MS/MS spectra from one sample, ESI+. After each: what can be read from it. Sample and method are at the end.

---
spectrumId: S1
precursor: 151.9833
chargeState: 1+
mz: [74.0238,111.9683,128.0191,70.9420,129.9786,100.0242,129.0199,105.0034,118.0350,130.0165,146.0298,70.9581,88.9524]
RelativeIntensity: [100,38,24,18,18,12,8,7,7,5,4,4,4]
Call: The ion is C3H6NO2S2+. Possibly formed in the source. Some main peaks are unassigned, so the spectrum may be mixed. Retention time: 0.3 min.

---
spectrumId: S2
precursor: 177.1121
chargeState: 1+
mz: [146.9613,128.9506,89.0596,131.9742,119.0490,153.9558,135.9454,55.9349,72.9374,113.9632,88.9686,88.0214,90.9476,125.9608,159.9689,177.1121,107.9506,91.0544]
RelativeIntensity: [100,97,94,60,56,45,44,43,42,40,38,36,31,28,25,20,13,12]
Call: Reads as inorganic or metal-containing ion. Confidence 0.80. Retention time: 1.7 min.

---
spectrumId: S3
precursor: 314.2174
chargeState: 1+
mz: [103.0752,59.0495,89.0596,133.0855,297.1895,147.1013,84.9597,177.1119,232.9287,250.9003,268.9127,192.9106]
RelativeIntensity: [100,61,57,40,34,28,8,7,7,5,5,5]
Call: [M+NH4]+ of C13H28O7, probably hexaethylene glycol monomethyl ether, COCCOCCOCCOCCOCCOCCO. Likely class: Organooxygen compounds. Confidence 0.78. Retention time: 3.8 min.
Peak formulas, by exact mass: 59.0495 = C3H7O+; 89.0596 = C4H9O2+; 103.0752 = C5H11O2+ (piece *CCOCCOC); 133.0855 = C6H13O3+; 147.1013 = C7H15O3+ (piece *CCOCCOCCOC); 297.1895 = C13H29O7+
Possible structures for C13H28O7 [M+NH4]+ (probability): hexaethylene glycol monomethyl ether, COCCOCCOCCOCCOCCOCCO, p=78%; not listed, p=22%

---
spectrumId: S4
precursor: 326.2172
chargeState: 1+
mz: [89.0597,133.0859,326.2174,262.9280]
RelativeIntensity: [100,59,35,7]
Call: Ion C14H32NO7+, likely [M+NH4]+ of C14H28O7; structure open. A better scan would help confirm this. Confidence 0.85. Retention time: 4.0 min.
Peak formulas, by exact mass: 89.0597 = C4H9O2+; 133.0859 = C6H13O3+; 326.2174 = C14H32NO7+ precursor
Possible structures (probability): 21-Crown-7, C1COCCOCCOCCOCCOCCOCCO1 as [M+NH4]+, p=41%; C=COCCOCCOCCOCCOCCOCCO as [M+NH4]+, p=10%; 2-methyl-1,3,6,9,12,15,18-heptaoxacycloicosane, CC1OCCOCCOCCOCCOCCOCCO1 as [M+NH4]+, p=6%; NCCOCCOCCOCCOCCOCCOCCO as [M+H]+, p=3%; not listed, p=40%

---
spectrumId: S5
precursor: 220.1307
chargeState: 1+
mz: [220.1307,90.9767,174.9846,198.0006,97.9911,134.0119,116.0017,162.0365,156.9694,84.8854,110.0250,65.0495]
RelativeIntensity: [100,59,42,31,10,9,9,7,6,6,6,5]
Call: The ion is C11H19NNaO2+. This ion alone may not settle the call. Some main peaks are unassigned, so the spectrum may be mixed. Retention time: 4.8 min.

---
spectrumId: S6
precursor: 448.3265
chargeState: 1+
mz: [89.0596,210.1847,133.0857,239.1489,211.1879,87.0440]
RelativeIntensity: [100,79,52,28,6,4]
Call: Ion formula probably C23H46NO7+. Confidence 0.77. Retention time: 5.6 min.
Peak formulas, by exact mass: 87.0440 = C4H7O2+; 89.0596 = C4H9O2+; 133.0857 = C6H13O3+; 210.1847 = C13H24NO+; 239.1489 = C10H23O6+

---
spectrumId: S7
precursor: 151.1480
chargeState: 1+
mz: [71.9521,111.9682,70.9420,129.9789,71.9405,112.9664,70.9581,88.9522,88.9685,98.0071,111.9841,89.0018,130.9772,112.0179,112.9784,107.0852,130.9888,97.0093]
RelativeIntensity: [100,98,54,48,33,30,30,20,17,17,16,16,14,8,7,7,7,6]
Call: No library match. No formula scored well. Retention time: 5.9 min.

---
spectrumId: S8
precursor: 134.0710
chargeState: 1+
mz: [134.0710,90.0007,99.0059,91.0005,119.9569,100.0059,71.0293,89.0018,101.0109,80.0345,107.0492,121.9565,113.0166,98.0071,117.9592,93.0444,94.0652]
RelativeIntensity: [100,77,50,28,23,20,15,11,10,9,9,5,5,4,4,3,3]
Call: Ion formula probably C7H8N3+. Possibly formed in the source. Some main peaks are unassigned, so the spectrum may be mixed. Retention time: 7.2 min.

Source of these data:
Source given for the study: food fermentation metagenome
Acquired on: Q Exactive
Preparation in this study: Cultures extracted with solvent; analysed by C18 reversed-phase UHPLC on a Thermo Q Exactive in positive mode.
Method: C18 RP-UHPLC positive, Q Exactive
Study: cheese cultures - Jan 2018
Accession: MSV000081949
